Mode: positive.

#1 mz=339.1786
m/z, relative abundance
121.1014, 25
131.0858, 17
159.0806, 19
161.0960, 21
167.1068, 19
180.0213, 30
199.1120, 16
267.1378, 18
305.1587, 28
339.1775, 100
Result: Low-mass fragments fit 167.1068 C10H15O2+, 131.0858 C10H11+, 121.1014 C9H13+. Retention 2.6 min.

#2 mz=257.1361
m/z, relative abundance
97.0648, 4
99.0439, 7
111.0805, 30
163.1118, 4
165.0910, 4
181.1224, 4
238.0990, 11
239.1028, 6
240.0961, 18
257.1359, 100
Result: Best ion formula, uncertain: C11H22NaO5+. Another ion of the same compound would help confirm this. (p = 0.86). Retention 2.6 min.

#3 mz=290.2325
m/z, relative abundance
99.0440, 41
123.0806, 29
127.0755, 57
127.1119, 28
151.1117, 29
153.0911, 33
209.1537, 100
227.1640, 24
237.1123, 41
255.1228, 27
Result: Fragments: 209.1537 C13H21O2+, 153.0911 C9H13O2+, 151.1117 C10H15O+, 127.0755 C7H11O2+, 123.0806 C8H11O+, 99.0440 C5H7O2+. Best ion formula, uncertain: C15H32NO4+. (p = 0.74). Retention 2.6 min.

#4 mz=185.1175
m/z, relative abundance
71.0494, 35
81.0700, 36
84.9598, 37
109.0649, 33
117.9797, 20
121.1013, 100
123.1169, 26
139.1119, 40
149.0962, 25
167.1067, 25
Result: Neutral losses: H2O to 167.1067, 2 H2O to 149.0962, CH2O2 to 139.1119, CH2O2 + H2O to 121.1013. Assigned ions: 139.1119 C9H15O+, 121.1013 C9H13+, 81.0700 C6H9+, 71.0494 C4H7O+. Likely formula C10H16O3 ([M+H]+, ion C10H17O3+). (p = 0.87). Retention 2.6 min.

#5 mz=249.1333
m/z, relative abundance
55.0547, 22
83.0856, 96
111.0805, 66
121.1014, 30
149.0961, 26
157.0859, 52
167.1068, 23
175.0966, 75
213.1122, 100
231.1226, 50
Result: Neutral losses: H2O to 231.1226, 2 H2O to 213.1122. Tentatively the lipid MG 8:1;O2 (C11H20O6, [M+H]+). (p = 0.56). Retention 2.6 min.

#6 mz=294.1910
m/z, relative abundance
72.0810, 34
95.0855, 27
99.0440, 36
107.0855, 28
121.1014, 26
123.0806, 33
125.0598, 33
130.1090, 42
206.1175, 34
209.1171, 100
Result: Best ion formula, uncertain: C13H28NO6+. This scan alone may not settle the call. (p = 0.81). Retention 2.6 min.

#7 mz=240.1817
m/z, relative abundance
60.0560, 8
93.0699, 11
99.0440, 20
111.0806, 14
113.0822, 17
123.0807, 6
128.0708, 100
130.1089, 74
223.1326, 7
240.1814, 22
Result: Low-mass fragments fit 113.0822 C4H9N4+. Retention 2.6 min.

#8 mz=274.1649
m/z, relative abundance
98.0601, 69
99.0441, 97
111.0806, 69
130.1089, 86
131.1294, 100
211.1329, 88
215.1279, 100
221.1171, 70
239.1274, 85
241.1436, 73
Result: Neutral losses: H2O + NH3 to 239.1274. Likely formula C13H23NO5 ([M+H]+, ion C13H24NO5+). This scan alone may not settle the call. (p = 0.76). Retention 2.6 min.
Chance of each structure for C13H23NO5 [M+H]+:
- 0.11 CC(C)(C)OC(=O)N1CCCC(C(=O)OCCO)C1 (in silico)
- 0.89 something else
